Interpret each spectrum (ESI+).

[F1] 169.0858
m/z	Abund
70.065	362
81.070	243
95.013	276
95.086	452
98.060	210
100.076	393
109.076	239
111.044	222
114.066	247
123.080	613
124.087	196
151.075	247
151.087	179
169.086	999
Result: Losses from the precursor: H2O to 151.075, CH2O2 to 123.080, C2H2O3 to 95.086. Fragments with one fitting formula: 114.066 C4H8N3O+, 109.076 C6H9N2+, 98.060 C5H8NO+, 95.086 C7H11+, 95.013 C5H3O2+, 81.070 C6H9+. Retention 122 s.

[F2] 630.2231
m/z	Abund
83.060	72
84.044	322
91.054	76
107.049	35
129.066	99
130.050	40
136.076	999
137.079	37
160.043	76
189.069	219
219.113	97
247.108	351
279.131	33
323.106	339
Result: Tentative formulas, best first: C37H32N3O7+ (93% of fragment height). Fragments with one fitting formula: 136.076 C8H10NO+, 129.066 C5H9N2O2+, 91.054 C7H7+, 84.044 C4H6NO+, 83.060 C4H7N2+. Commonly read as 136.076 (tyrosine immonium), 84.044 (glutamate or glutamine fragment), though other structures fit. Retention 152 s.

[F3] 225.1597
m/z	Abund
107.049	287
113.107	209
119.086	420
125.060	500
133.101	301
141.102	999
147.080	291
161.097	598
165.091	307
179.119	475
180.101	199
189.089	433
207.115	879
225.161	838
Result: Ion C12H21N2O2+, likely [M+H]+ of C12H20N2O2; structure open. A better scan would help confirm this. (p = 0.72). Retention 154 s.
Peak formulas, by exact mass: 107.049 = C7H7O+ | 113.107 = C6H13N2+ | 119.086 = C9H11+ | 125.060 = C7H9O2+ | 133.101 = C10H13+ | 141.102 = C7H13N2O+ | 147.080 = C10H11O+ | 161.097 = C11H13O+ | 165.091 = C10H13O2+ | 179.119 = C10H15N2O+ | 180.101 = C10H14NO2+ | 225.161 = C12H21N2O2+ (precursor)

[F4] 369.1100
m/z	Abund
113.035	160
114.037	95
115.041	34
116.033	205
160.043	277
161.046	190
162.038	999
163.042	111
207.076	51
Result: Tentative formulas, best first: C16H21N2O6S+ (86% of fragment height). Fragments with one fitting formula: 113.035 C4H5N2O2+. Retention 138 s.

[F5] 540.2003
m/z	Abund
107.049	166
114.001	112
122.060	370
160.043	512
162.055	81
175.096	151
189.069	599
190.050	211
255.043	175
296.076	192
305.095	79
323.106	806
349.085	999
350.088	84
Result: Tentative formulas, best first: C24H34N3O9S+ (100% of fragment height). Retention 140 s.

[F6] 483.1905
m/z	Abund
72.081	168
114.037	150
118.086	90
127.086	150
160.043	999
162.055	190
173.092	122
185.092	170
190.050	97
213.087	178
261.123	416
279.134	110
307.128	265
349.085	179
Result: Tentative formulas, best first: C21H31N4O7S+ (97% of fragment height). Fragments with one fitting formula: 173.092 C7H13N2O3+, 118.086 C5H12NO2+, 72.081 C4H10N+. Retention 140 s.

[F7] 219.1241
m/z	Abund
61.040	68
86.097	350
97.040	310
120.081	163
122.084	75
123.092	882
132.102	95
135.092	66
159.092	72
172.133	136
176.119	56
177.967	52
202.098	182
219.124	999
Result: Best ion formula, uncertain: C11H15N4O+. This spectrum alone may not be enough to confirm it. (p = 0.58). Retention 129 s.
Peak formulas, by exact mass: 86.097 = C5H12N+ | 97.040 = C4H5N2O+ | 120.081 = C8H10N+ | 123.092 = C7H11N2+ | 135.092 = C8H11N2+ | 159.092 = C10H11N2+ | 176.119 = C10H14N3+ | 202.098 = C11H12N3O+ | 219.124 = C11H15N4O+ (precursor)

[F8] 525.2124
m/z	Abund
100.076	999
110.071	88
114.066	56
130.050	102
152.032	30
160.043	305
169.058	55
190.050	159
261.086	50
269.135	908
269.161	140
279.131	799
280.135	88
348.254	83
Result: Fragments with one fitting formula: 130.050 C5H8NO3+, 114.066 C4H8N3O+, 110.071 C5H8N3+. Retention 156 s.

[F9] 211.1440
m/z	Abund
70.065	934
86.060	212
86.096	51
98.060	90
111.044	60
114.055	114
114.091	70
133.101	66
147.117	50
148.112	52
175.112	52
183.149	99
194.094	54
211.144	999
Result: [M+H]+ of C11H18N2O2; probably Cyclo(proline-leucine), CC(C)CC1NC(=O)C2CCCN2C1=O or a near isomer. (p = 0.78). Retention 150 s.
Peak formulas, by exact mass: 70.065 = C4H8N+ | 86.060 = C4H8NO+ | 86.096 = C5H12N+ | 98.060 = C5H8NO+ | 111.044 = C6H7O2+ | 114.055 = C5H8NO2+ | 114.091 = C6H12NO+ | 133.101 = C10H13+ | 148.112 = C10H14N+ | 183.149 = C10H19N2O+ | 211.144 = C11H19N2O2+ (precursor)
Candidates for C11H18N2O2 [M+H]+, with the chance of each: Cyclo(proline-leucine), CC(C)CC1NC(=O)C2CCCN2C1=O, p=0.78 | CC(C)CC1C(=O)NC2CCCN2C1=O, p=0.04 | none of these, p=0.18

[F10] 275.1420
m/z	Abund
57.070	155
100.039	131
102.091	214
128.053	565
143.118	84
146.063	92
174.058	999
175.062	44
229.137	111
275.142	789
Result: Best ion formula, uncertain: C12H23N2O3S+. (p = 0.61). Retention 154 s.
Peak formulas, by exact mass: 57.070 = C4H9+ | 100.039 = C4H6NO2+ | 102.091 = C5H12NO+ | 128.053 = C6H10NS+ | 143.118 = C7H15N2O+ | 146.063 = C6H12NOS+ | 174.058 = C7H12NO2S+ | 229.137 = C11H21N2OS+ | 275.142 = C12H23N2O3S+ (precursor)

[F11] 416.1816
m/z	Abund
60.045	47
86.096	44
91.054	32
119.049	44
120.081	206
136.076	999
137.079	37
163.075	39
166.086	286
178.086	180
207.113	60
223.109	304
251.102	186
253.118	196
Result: [M+H]+ of C21H25N3O6; probably Tyr-Ser-Phe, NC(Cc1ccc(O)cc1)C(=O)NC(CO)C(=O)NC(Cc1ccccc1)C(=O)O or a near isomer. (p = 0.71). Retention 143 s.
Peak formulas, by exact mass: 60.045 = C2H6NO+ | 86.096 = C5H12N+ | 119.049 = C8H7O+ | 120.081 = C8H10N+ | 136.076 = C8H10NO+ | 166.086 = C9H12NO2+ | 178.086 = C10H12NO2+ | 207.113 = C11H15N2O2+ | 251.102 = C12H15N2O4+ | 253.118 = C12H17N2O4+
Candidates for C21H25N3O6 [M+H]+, with the chance of each: Tyr-Ser-Phe, NC(Cc1ccc(O)cc1)C(=O)NC(CO)C(=O)NC(Cc1ccccc1)C(=O)O, p=0.71 | none of these, p=0.29

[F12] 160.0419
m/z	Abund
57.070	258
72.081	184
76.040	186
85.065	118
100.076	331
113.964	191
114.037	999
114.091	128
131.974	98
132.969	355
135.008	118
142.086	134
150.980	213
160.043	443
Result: Best ion formula, uncertain: C6H10NO2S+. (p = 0.59). Retention 125 s.
Peak formulas, by exact mass: 57.070 = C4H9+ | 72.081 = C4H10N+ | 76.040 = C2H6NO2+ | 85.065 = C5H9O+ | 100.076 = C5H10NO+ | 114.037 = C5H8NS+ | 160.043 = C6H10NO2S+ (precursor)

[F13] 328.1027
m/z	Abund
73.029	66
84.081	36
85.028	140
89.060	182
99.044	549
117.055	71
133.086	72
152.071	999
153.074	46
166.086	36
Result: [M+H]+ of C14H17NO8; probably Acetaminophen glucuronide, CC(=O)Nc1ccc(OC2OC(C(=O)O)C(O)C(O)C2O)cc1 or a near isomer. (p = 0.71). Retention 130 s.
Peak formulas, by exact mass: 73.029 = C3H5O2+ | 85.028 = C4H5O2+ | 89.060 = C4H9O2+ | 99.044 = C5H7O2+ | 117.055 = C5H9O3+ | 133.086 = C6H13O3+ | 152.071 = C8H10NO2+
Candidates for C14H17NO8 [M+H]+, with the chance of each: Acetaminophen glucuronide, CC(=O)Nc1ccc(OC2OC(C(=O)O)C(O)C(O)C2O)cc1, p=0.71 | CC(=O)Nc1ccccc1OC1OC(C(=O)O)C(O)C(O)C1O, p=0.04 | CC(=O)Nc1ccc(OC(=O)C2OC(O)C(O)C(O)C2O)cc1, p=0.03 | none of these, p=0.22

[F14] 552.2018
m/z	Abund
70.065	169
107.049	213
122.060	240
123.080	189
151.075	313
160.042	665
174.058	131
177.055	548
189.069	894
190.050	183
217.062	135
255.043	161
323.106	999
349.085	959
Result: Fragments with one fitting formula: 122.060 C7H8NO+, 70.065 C4H8N+. Commonly read as 70.065 (proline immonium), though other structures fit. Retention 145 s.

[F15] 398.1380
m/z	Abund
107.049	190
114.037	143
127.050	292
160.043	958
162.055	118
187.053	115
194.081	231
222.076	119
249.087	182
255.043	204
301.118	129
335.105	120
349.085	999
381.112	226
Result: The ion is C17H24N3O6S+. (p = 0.97). Retention 126 s.
Peak formulas, by exact mass: 107.049 = C7H7O+ | 114.037 = C5H8NS+ | 127.050 = C5H7N2O2+ | 160.043 = C6H10NO2S+ | 162.055 = C9H8NO2+ | 194.081 = C10H12NO3+ | 222.076 = C11H12NO4+ | 249.087 = C12H13N2O4+ | 255.043 = C10H11N2O4S+ | 301.118 = C16H17N2O4+ | 335.105 = C16H19N2O4S+ | 349.085 = C16H17N2O5S+ | 381.112 = C17H21N2O6S+
Candidates, with the chance of each: COC(=O)C(NC(=O)C(N)c1ccc(O)cc1)C1NC(C(=O)O)C(C)(C)S1 as [M+H]+, p=0.30 | COC1(NC(=O)COc2ccccc2)C(=O)N2C(C(=O)O)C(C)(C)SC21 as [M+NH4]+, p=0.09 | none of these, p=0.61

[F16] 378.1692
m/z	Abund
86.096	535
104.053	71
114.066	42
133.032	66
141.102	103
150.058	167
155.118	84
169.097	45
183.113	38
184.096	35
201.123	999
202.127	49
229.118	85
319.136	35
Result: Tentatively Asp-Leu-Met, CSCCC(NC(=O)C(CC(C)C)NC(=O)C(N)CC(=O)O)C(=O)O or a related isomer (C15H27N3O6S, [M+H]+). Likely class: Polypeptides. (p = 0.52). Retention 129 s.
Peak formulas, by exact mass: 86.096 = C5H12N+ | 104.053 = C4H10NS+ | 114.066 = C4H8N3O+ | 133.032 = C5H9O2S+ | 141.102 = C7H13N2O+ | 150.058 = C5H12NO2S+ | 155.118 = C8H15N2O+ | 169.097 = C8H13N2O2+ | 201.123 = C9H17N2O3+ | 229.118 = C10H17N2O4+
Candidates for C15H27N3O6S [M+H]+, with the chance of each: Asp-Leu-Met, CSCCC(NC(=O)C(CC(C)C)NC(=O)C(N)CC(=O)O)C(=O)O, p=0.18 | Asp-Ile-Met, CCC(C)C(NC(=O)C(N)CC(=O)O)C(=O)NC(CCSC)C(=O)O, p=0.05 | none of these, p=0.77

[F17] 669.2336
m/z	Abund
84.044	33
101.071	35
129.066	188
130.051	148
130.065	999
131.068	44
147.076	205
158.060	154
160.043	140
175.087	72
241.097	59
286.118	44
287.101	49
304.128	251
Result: Fragments with one fitting formula: 147.076 C5H11N2O3+, 130.065 C9H8N+, 130.051 C5H8NO3+, 129.066 C5H9N2O2+. Commonly read as 130.065 (indole methylene), though other structures fit. Retention 137 s.

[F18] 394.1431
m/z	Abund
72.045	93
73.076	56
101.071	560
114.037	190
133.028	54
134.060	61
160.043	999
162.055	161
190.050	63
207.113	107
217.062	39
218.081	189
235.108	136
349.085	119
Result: [M+H]+ of C18H23N3O5S; probably CCNC(C(=O)NC1C(=O)N2C1SC(C)(C)C2C(=O)O)c1ccc(O)cc1 or a near isomer. (p = 0.76). Retention 124 s.
Peak formulas, by exact mass: 72.045 = C3H6NO+ | 73.076 = C3H9N2+ | 101.071 = C4H9N2O+ | 114.037 = C5H8NS+ | 133.028 = C8H5O2+ | 134.060 = C8H8NO+ | 160.043 = C6H10NO2S+ | 162.055 = C9H8NO2+ | 190.050 = C10H8NO3+ | 207.113 = C11H15N2O2+ | 218.081 = C12H12NO3+ | 235.108 = C12H15N2O3+ | 349.085 = C16H17N2O5S+
Candidates for C18H23N3O5S [M+H]+, with the chance of each: CCNC(C(=O)NC1C(=O)N2C1SC(C)(C)C2C(=O)O)c1ccc(O)cc1, p=0.76 | CN(C)C(C(=O)NC1C(=O)N2C1SC(C)(C)C2C(=O)O)c1ccc(O)cc1 (in silico), p=0.03 | none of these, p=0.21

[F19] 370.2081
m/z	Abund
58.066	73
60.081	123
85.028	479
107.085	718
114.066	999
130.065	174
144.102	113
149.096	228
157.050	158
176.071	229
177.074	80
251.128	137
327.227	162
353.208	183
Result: Fragments with one fitting formula: 149.096 C10H13O+, 130.065 C9H8N+, 107.085 C8H11+, 85.028 C4H5O2+, 60.081 C3H10N+, 58.066 C3H8N+. Commonly read as 130.065 (indole methylene), 85.028 (the acylcarnitine marker), though other structures fit. Retention 159 s.

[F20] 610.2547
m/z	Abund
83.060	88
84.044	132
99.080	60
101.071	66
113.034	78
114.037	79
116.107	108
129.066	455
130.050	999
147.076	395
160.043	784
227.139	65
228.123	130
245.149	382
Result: Fragments with one fitting formula: 147.076 C5H11N2O3+, 130.050 C5H8NO3+, 129.066 C5H9N2O2+, 116.107 C6H14NO+, 113.034 C4H5N2O2+, 101.071 C4H9N2O+, 84.044 C4H6NO+, 83.060 C4H7N2+. Retention 137 s.

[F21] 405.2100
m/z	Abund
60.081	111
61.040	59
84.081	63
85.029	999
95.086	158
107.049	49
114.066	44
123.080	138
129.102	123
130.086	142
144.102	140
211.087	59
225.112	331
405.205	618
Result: Fragments with one fitting formula: 95.086 C7H11+, 85.029 C4H5O2+, 84.081 C5H10N+, 60.081 C3H10N+. Commonly read as 85.029 (the acylcarnitine marker), though other structures fit. Retention 125 s.

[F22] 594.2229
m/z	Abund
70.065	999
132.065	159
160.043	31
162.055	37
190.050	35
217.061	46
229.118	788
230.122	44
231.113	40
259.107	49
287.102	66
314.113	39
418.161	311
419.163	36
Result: Tentative formulas, best first: C34H32N3O7+ (91% of fragment height). Fragments with one fitting formula: 132.065 C5H10NO3+, 70.065 C4H8N+. Commonly read as 70.065 (proline immonium), though other structures fit. Retention 156 s.

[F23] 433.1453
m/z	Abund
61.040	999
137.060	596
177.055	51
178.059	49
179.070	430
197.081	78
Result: Tentative formulas, best first: C17H25N2O11+ (97% of fragment height). If right, neutral C17H24N2O11, [M+H]+. Assuming C17H25N2O11+: assigned ions: 197.081 C10H13O4+, 179.070 C10H11O3+, 177.055 C10H9O3+, 137.060 C8H9O2+. Retention 140 s.

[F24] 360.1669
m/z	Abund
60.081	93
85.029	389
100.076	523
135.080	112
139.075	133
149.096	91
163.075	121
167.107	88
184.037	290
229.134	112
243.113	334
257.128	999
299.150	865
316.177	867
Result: Losses from the precursor: CO2 to 316.177. Fragments with one fitting formula: 149.096 C10H13O+, 135.080 C9H11O+, 100.076 C5H10NO+, 85.029 C4H5O2+, 60.081 C3H10N+. Commonly read as 85.029 (the acylcarnitine marker), though other structures fit. Retention 128 s.

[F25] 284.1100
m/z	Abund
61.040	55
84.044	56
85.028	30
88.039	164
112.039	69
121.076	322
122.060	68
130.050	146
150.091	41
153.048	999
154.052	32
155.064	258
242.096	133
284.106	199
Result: Best ion formula, uncertain: C11H19NNaO6+. Another ion of the same compound would help confirm this. Much of the strong signal is not assigned to this ion. Retention 139 s.

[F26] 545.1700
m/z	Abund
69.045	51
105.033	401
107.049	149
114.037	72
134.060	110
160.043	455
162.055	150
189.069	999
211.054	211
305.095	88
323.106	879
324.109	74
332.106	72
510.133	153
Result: Losses from the precursor: H2O + NH3 to 510.133. Fragments with one fitting formula: 69.045 C3H5N2+. Retention 128 s.

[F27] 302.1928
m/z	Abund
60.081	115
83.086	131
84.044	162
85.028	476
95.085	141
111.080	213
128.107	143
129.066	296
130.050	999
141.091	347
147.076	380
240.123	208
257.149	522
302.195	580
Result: Fragments with one fitting formula: 95.085 C7H11+, 85.028 C4H5O2+, 84.044 C4H6NO+, 83.086 C6H11+, 60.081 C3H10N+. Commonly read as 85.028 (the acylcarnitine marker), 84.044 (glutamate or glutamine fragment), though other structures fit. Retention 157 s.

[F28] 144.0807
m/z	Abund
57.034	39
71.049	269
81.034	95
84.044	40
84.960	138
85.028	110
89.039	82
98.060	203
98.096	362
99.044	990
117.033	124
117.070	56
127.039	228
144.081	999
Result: Best ion formula, uncertain: C10H10N+. This spectrum alone may not be enough to confirm it. Much of the strong signal is not assigned to this ion. Retention 143 s.

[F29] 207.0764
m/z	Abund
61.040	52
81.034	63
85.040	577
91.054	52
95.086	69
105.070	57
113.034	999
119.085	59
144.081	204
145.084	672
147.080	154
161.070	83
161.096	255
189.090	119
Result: Best ion formula, uncertain: C10H11N2O3+. (p = 0.59). Retention 141 s.
Peak formulas, by exact mass: 81.034 = C5H5O+ | 85.040 = C3H5N2O+ | 91.054 = C7H7+ | 95.086 = C7H11+ | 105.070 = C8H9+ | 113.034 = C4H5N2O2+ | 119.085 = C9H11+ | 161.070 = C9H9N2O+

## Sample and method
Source: Homo sapiens
Acquired on: Q Exactive
Preparation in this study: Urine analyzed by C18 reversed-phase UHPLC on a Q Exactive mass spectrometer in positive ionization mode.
Clinical group: healthy
Material: urine
Method: C18 RP-UHPLC positive mode, Q Exactive
Data set: SEED Grants - - Urine
